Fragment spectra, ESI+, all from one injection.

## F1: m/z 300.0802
strong (>30%): 300.0802 [C15H14N3O2S+ precursor] 117.0574 [C8H7N+•] 99.0442 [C5H7O2+] 85.0286 [C4H5O2+]
medium (5-30%): 283.1532 283.1178 271.1525 268.0571 265.1433 265.1072 251.1302 251.0920 241.1434 223.0971 205.0854 196.9994 194.0005 183.0224 [C7H7N2O2S+] 177.0911 163.0756 [C10H11O2+] 107.0856 83.0494 [C5H7O+]
Ion formula probably C15H14N3O2S+. Estimated probability 0.66. It comes off at 372 s.

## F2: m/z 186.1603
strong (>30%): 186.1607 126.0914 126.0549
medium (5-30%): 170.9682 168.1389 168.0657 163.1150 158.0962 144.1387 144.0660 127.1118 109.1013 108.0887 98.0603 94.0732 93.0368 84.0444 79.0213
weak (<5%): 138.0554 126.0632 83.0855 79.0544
Low-mass fragments fit 144.1387 C8H18NO+, 127.1118 C8H15O+, 126.0914 C7H12NO+, 109.1013 C8H13+, 98.0603 C5H8NO+, 84.0444 C4H6NO+, 83.0855 C6H11+. Possible markers: 84.0444 (glutamate or glutamine fragment). It comes off at 373 s.

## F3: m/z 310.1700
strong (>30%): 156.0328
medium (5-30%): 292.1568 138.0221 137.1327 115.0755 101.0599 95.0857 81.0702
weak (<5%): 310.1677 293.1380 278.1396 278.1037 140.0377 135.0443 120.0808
Low-mass fragments fit 137.1327 C10H17+, 115.0755 C6H11O2+, 101.0599 C5H9O2+, 95.0857 C7H11+, 81.0702 C6H9+. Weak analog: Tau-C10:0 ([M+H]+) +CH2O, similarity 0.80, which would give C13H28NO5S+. It comes off at 377 s.

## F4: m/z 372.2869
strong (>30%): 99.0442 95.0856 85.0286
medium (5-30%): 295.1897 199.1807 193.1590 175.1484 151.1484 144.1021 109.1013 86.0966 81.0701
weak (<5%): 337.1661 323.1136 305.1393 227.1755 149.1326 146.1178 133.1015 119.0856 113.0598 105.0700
Low-mass fragments fit 151.1484 C11H19+, 144.1021 C7H14NO2+, 109.1013 C8H13+, 99.0442 C5H7O2+, 95.0856 C7H11+, 86.0966 C5H12N+, 85.0286 C4H5O2+, 81.0701 C6H9+. Possible markers: 86.0966 (leucine or isoleucine immonium). Ranked ion formulas (unconfirmed): C19H38N3O4+ (87% of fragment height). It comes off at 381 s.

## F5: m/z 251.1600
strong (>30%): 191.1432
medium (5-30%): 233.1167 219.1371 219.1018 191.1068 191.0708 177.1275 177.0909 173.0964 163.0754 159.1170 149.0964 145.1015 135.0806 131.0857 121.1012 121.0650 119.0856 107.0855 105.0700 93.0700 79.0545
Unknown. It comes off at 386 s.

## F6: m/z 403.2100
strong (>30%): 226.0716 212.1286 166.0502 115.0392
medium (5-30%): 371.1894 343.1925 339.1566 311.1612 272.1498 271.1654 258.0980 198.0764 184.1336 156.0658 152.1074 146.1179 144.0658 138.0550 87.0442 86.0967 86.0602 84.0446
Low-mass fragments fit 156.0658 C7H10NO3+, 152.1074 C9H14NO+, 146.1179 C7H16NO2+, 144.0658 C6H10NO3+, 138.0550 C7H8NO2+, 115.0392 C5H7O3+, 87.0442 C4H7O2+, 86.0967 C5H12N+, 86.0602 C4H8NO+, 84.0446 C4H6NO+. Possible markers: 86.0967 (leucine or isoleucine immonium). It comes off at 391 s.

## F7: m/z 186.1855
strong (>30%): 186.1855 [C11H24NO+ precursor]
medium (5-30%): 172.0063 168.1750 [C11H22N+] 126.0552 95.0855 [C7H11+] 84.0810 [C5H10N+] 81.0702 [C6H9+]
weak (<5%): 168.0659 163.1150 144.0658 138.0551 109.1011 [C8H13+] 108.0889 98.0965 [C6H12N+] 98.0601 97.1013 [C7H13+] 93.0366 89.0058 88.0758 [C4H10NO+] 84.0445 83.0856 [C6H11+] 79.0212
C11H24NO+; most likely C11H23NO as [M+H]+. No structure assigned. Estimated probability 0.73. It comes off at 391 s.

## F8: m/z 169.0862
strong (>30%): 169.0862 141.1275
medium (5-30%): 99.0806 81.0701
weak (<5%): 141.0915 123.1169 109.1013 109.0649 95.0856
Ion formula C9H13O3+; adduct and structure open. It comes off at 394 s.

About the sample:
Source given for the study: environmental samples
Acquired on: Q Exactive
Run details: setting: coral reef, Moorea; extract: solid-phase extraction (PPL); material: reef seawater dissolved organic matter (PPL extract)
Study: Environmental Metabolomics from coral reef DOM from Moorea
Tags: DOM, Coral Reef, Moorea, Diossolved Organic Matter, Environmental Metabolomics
